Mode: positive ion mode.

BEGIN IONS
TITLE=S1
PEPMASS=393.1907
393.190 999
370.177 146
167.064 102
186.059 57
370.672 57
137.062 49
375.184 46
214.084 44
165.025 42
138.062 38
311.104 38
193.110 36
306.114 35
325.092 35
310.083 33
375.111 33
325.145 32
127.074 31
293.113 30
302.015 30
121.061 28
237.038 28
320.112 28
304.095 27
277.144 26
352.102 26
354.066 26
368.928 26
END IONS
Tentative composition C21H29O7+. A better scan would help confirm this. RT 2.7 min.

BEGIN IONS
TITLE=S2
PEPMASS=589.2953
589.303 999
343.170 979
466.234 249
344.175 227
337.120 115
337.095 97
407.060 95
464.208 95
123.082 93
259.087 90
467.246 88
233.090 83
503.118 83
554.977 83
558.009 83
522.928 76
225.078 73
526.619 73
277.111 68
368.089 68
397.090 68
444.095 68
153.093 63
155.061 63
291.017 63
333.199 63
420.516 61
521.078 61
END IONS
Ion C33H41N4O6+, likely [M+H]+ of C33H40N4O6; structure open. A better scan would help confirm this. (p = 0.86). RT 3.0 min.
Candidates for C33H40N4O6 [M+H]+, with the chance of each: 0.47 C=CC1=C(C)C(CC2=NC(=Cc3[nH]c(CC4NC(=O)C(C)=C4CC)c(C)c3CCC(=O)O)C(CCC(=O)O)=C2C)NC1=O | 0.53 something else
Assigned peaks: 233.090: C12H13N2O3+ | 259.087: C17H11N2O+ | 277.111: C9H17N4O6+ | 333.199: C15H29N2O6+ | 337.095: C17H13N4O4+ | 343.170: C24H23O2+ | 368.089: C18H14N3O6+ | 467.246: C29H31N4O2+ | 589.303: precursor

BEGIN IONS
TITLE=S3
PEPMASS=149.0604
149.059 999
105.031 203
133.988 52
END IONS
Ion formula C9H9O2+; adduct and structure open. May be an in-source fragment. RT 3.6 min.

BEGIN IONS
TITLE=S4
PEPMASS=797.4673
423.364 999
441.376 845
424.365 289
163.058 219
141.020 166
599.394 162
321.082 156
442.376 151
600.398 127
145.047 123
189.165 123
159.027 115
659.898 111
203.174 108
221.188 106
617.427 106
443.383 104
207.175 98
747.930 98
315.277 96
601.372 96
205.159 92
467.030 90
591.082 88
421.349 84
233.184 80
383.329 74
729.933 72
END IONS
[M+H]+ of C42H68O14; a weak lead is Soyasaponin III, CC1(C)CC(O)C2(C)CCC3(C)C(=CCC4C5(C)CCC(OC6OC(C(=O)O)C(O)C(O)C6OC6OC(CO)C(O)C(O)C6O)C(C)(CO)C5CCC43C)C2C1 or something close to it. (p = 0.51). RT 3.7 min.
Candidates for C42H68O14 [M+H]+, with the chance of each: 0.40 Soyasaponin III, CC1(C)CC(O)C2(C)CCC3(C)C(=CCC4C5(C)CCC(OC6OC(C(=O)O)C(O)C(O)C6OC6OC(CO)C(O)C(O)C6O)C(C)(CO)C5CCC43C)C2C1 | 0.07 CC1(C)CC2C3=CCC4C5(C)CCC(OC6OC(C(=O)O)C(O)C(O)C6OC6OC(CO)C(O)C(O)C6O)C(C)(CO)C5CCC4(C)C3(C)CCC2(C)CC1O | 0.04 CC1(C)CCC2(CO)C(O)CC3(C)C(=CCC4C5(C)CCC(OC6OC(C(=O)O)C(O)C(OC7OC(CO)C(O)C(O)C7O)C6O)C(C)(C)C5CCC43C)C2C1 | 0.49 something else
Assigned peaks: 159.027: C6H7O5+ | 163.058: C6H11O5+ | 189.165: C14H21+ | 205.159: C14H21O+ | 207.175: C14H23O+ | 221.188: C15H25O+ | 321.082: C12H17O10+ | 383.329: C27H43O+ | 423.364: C30H47O+ | 443.383: C30H51O2+ | 617.427: C33H61O10+

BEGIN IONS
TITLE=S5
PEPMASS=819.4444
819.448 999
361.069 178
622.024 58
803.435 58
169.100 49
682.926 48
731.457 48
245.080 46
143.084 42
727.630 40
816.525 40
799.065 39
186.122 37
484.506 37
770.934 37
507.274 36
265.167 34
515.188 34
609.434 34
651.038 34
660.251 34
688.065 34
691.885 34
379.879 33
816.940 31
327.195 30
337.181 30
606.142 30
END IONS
Tentative composition C42H68NaO14+. Another ion of the same compound would help confirm this. RT 3.7 min.

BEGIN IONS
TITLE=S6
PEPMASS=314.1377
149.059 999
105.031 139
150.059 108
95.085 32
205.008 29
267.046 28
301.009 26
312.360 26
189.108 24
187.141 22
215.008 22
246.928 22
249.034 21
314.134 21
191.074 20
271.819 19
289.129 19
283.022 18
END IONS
Ion formula C18H20NO4+; adduct and structure open. Likely class: Coumarins and derivatives. A better scan would help confirm this. (p = 0.97). RT 3.9 min.
Assigned peaks: 105.031: C7H5O+ | 149.059: C9H9O2+ | 314.134: precursor

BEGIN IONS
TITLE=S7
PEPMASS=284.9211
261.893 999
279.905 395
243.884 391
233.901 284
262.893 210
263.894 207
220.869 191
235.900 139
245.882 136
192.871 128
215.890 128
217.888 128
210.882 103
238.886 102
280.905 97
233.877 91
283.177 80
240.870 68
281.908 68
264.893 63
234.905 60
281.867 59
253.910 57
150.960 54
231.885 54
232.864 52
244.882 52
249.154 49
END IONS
Likely inorganic or metal-containing ion. (p = 0.80). RT 7.0 min.

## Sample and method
Source: Homo sapiens
MS platform: maXis
Study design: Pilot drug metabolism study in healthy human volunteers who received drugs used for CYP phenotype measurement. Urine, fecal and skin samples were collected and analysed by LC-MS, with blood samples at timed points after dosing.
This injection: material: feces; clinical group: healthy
Project: DrugMetabolism
Repository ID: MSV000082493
